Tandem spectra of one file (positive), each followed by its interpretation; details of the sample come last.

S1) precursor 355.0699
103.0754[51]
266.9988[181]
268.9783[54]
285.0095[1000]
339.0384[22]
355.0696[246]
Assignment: Reads as siloxane background ion. Estimated probability 0.95. tR 19.2 min.

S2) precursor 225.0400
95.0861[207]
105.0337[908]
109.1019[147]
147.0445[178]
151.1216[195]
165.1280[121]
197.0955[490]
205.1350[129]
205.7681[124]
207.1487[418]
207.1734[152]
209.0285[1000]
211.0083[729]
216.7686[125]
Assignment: No formula scored well. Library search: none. tR 19.4 min.

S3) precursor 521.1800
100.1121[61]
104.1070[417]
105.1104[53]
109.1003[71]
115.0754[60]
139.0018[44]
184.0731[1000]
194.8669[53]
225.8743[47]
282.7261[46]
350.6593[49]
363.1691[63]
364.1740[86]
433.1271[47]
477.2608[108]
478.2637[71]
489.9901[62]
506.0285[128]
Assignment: Small ions: 115.0754 C6H11O2+, 104.1070 C5H14NO+, 100.1121 C6H14N+. No formula scored well. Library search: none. tR 19.5 min.

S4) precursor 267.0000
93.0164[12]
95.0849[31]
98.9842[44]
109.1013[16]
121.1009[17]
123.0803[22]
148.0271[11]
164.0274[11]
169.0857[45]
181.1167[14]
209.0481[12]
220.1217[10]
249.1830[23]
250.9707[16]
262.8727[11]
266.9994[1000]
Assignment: Reads as inorganic or metal-containing ion. A better scan would help confirm this. Estimated probability 0.78. tR 19.5 min.

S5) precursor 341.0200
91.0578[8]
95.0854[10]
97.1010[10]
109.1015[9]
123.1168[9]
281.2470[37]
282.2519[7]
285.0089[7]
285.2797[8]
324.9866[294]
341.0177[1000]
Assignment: Reads as inorganic or metal-containing ion. A better scan would help confirm this. Estimated probability 0.65. tR 19.9 min.

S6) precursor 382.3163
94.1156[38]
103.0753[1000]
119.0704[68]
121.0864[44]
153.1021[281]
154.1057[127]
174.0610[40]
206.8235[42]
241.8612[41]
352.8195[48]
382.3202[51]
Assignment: Small ions: 153.1021 C8H13N2O+, 119.0704 C5H11O3+, 103.0753 C5H11O2+. No formula scored well. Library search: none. tR 20.1 min.

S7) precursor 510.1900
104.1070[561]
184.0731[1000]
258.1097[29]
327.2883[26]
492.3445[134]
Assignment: Small ions: 104.1070 C5H14NO+. Candidate ion formulas, none certain: C31H28NO6+, score 0.45; C23H32N3O8S+, score 0.14. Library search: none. tR 20.2 min.

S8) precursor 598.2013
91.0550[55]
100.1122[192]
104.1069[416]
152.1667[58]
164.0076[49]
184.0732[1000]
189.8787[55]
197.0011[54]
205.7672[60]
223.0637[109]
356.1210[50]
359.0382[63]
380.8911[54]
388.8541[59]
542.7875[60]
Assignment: Small ions: 104.1069 C5H14NO+, 100.1122 C6H14N+. No formula scored well. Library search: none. tR 20.3 min.

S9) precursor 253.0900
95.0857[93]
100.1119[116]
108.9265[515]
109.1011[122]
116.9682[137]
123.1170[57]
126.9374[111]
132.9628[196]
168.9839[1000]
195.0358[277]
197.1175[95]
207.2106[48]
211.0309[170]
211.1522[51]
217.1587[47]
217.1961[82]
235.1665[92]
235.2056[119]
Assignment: Small ions: 123.1170 C9H15+, 109.1011 C8H13+, 95.0857 C7H11+. No formula scored well. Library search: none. tR 20.3 min.

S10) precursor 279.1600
95.0854[181] [C7H11+]
97.0650[87] [C6H9O+]
97.1010[69] [C7H13+]
109.1012[170] [C8H13+]
121.1014[139] [C9H13+]
123.1162[88] [C9H15+]
125.0590[176] [C7H9O2+]
137.0959[106] [C9H13O+]
149.0231[1000] [C8H5O3+]
151.1115[58] [C10H15O+]
153.0891[62]
201.0463[257]
219.0573[156]
243.2092[65]
261.2214[160]
Assignment: Best ion formula, uncertain: C16H23O4+. A better scan would help confirm this. Estimated probability 0.73. tR 20.4 min.
Ranked candidates for C16H22O4 [M+H]+: Dibutyl phthalate, CCCCOC(=O)c1ccccc1C(=O)OCCCC: 24%; Diisobutyl phthalate, CC(C)COC(=O)c1ccccc1C(=O)OCC(C)C: 3%; not listed: 73%

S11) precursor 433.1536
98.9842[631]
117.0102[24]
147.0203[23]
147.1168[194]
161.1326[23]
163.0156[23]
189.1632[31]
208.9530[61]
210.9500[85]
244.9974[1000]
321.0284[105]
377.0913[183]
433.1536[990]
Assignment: Precursor loses C4H8 to 377.0913. Small ions: 147.1168 C11H15+. No formula scored well. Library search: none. tR 20.6 min.

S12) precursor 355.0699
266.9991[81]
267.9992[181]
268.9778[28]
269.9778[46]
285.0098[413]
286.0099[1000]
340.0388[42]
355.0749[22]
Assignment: Reads as siloxane background ion. A better scan would help confirm this. Estimated probability 0.93. tR 20.6 min.

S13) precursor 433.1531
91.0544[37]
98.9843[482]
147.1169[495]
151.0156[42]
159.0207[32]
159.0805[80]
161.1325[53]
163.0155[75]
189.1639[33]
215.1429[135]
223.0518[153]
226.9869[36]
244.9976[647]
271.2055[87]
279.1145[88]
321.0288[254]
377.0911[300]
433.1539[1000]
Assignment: Precursor loses C4H8 to 377.0911. Small ions: 161.1325 C12H17+, 147.1169 C11H15+, 91.0544 C7H7+. Candidate ion formulas, none certain: C19H31O7P2+, score 0.27. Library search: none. tR 21.8 min.

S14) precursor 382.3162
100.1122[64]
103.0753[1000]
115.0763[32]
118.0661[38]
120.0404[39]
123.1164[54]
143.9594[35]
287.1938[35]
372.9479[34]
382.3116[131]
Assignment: Small ions: 123.1164 C9H15+, 103.0753 C5H11O2+, 100.1122 C6H14N+. No formula scored well. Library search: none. tR 22.3 min.

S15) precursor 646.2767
102.0914[97] [C5H12NO+]
104.1070[950] [C5H14NO+]
124.0734[56]
146.9814[66]
166.9403[89]
184.0731[120] [C9H12O4+•]
185.0980[296]
206.0554[101] [C9H8N3O3+]
226.0139[1000]
288.9775[419]
289.9846[83]
305.9804[810]
341.3041[57]
346.0116[137] [C14H8N3O6S+]
485.2633[364]
506.3599[620]
602.4341[83]
646.2773[797] [C32H44N3O9S+ (precursor)]
Assignment: Ion C32H44N3O9S+, likely [M+H]+ of C32H43N3O9S; structure open. A better scan would help confirm this. Estimated probability 0.71. tR 22.7 min.
Ranked candidates for C32H43N3O9S [M+H]+: CCN(CC)c1ccc2c(c1)OC(=CC=C1C(=O)N(CCCCCC(=O)O)C(=O)N(CCCS(=O)(=O)O)C1=O)C=C2C(C)(C)C: 34%; not listed: 66%

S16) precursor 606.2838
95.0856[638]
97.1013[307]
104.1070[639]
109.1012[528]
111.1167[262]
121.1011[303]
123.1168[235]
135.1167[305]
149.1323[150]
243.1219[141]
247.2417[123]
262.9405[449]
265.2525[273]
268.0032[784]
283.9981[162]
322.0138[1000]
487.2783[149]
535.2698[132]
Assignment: Small ions: 149.1323 C11H17+, 135.1167 C10H15+, 123.1168 C9H15+, 121.1011 C9H13+, 111.1167 C8H15+, 109.1012 C8H13+, 104.1070 C5H14NO+, 97.1013 C7H13+, 95.0856 C7H11+. No formula scored well. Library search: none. tR 22.9 min.

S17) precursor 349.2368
94.1016[50]
109.1014[153] [C8H13+]
123.0808[58] [C8H11O+]
141.9313[58]
149.0231[1000] [C8H5O3+]
207.1733[53]
228.1570[47]
272.0051[50]
293.8021[50]
Assignment: Ion C21H33O4+, likely [M+H]+ of C21H32O4; structure open. Estimated probability 0.80. tR 23.0 min.

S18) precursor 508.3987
95.0864[35]
97.1014[75] [C7H13+]
100.1119[46] [C6H14N+]
104.1070[253] [C5H14NO+]
125.0002[79]
139.1483[37]
149.0232[1000] [C8H5O3+]
155.0108[48]
163.0154[104]
164.0189[31]
167.0330[89] [C8H7O4+]
181.0260[42]
184.0733[141] [C9H12O4+•]
307.1906[38]
336.3299[47]
367.3205[658] [C23H43O3+]
448.2909[297]
449.2927[86]
Assignment: Best ion formula, uncertain: C30H54NO5+. A better scan would help confirm this. Estimated probability 0.75. tR 23.5 min.

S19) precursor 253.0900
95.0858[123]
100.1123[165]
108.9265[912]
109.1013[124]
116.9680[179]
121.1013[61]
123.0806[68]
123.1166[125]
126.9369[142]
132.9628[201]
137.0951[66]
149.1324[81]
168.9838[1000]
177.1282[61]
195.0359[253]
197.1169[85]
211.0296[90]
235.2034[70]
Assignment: Small ions: 149.1324 C11H17+, 123.1166 C9H15+, 123.0806 C8H11O+, 121.1013 C9H13+, 109.1013 C8H13+, 95.0858 C7H11+. No formula scored well. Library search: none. tR 23.5 min.

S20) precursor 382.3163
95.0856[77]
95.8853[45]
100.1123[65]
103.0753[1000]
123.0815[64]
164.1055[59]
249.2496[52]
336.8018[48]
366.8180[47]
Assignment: Small ions: 103.0753 C5H11O2+, 100.1123 C6H14N+, 95.0856 C7H11+. No formula scored well. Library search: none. tR 23.6 min.

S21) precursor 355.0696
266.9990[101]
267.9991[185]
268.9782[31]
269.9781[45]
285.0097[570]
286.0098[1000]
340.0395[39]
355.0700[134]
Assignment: Reads as siloxane background ion. A better scan would help confirm this. Estimated probability 0.93. tR 23.8 min.

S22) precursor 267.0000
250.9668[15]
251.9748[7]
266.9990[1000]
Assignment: Reads as inorganic or metal-containing ion. A better scan would help confirm this. Estimated probability 0.75. tR 23.8 min.

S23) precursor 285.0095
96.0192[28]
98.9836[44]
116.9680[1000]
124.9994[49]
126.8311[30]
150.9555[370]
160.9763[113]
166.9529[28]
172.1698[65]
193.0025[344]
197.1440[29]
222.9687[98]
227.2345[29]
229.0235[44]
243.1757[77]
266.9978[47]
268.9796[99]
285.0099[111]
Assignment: Reads as inorganic or metal-containing ion. Estimated probability 0.80. tR 23.8 min.

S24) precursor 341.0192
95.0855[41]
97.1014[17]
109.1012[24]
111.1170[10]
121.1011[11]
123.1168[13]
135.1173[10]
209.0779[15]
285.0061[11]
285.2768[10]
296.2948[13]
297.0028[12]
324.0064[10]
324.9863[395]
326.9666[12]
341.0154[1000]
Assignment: Small ions: 109.1012 C8H13+, 95.0855 C7H11+. No formula scored well. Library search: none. tR 24.1 min.

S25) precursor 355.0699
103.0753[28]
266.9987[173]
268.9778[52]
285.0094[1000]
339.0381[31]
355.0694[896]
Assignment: Reads as siloxane background ion. Estimated probability 0.95. tR 24.2 min.

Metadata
Sample origin: Mus musculus
Acquired on: LTQ Orbitrap Velos
Study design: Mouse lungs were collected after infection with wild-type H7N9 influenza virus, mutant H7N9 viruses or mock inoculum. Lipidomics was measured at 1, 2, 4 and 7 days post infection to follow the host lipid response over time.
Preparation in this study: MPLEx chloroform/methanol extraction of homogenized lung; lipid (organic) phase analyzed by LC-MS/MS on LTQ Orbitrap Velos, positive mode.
Run details: material: lung; method: lipidomics LC-MS/MS positive mode, LTQ Orbitrap Velos; time: 2 days
Study: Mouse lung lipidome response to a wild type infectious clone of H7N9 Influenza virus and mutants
Keywords: omics, lipidomics, H7N9
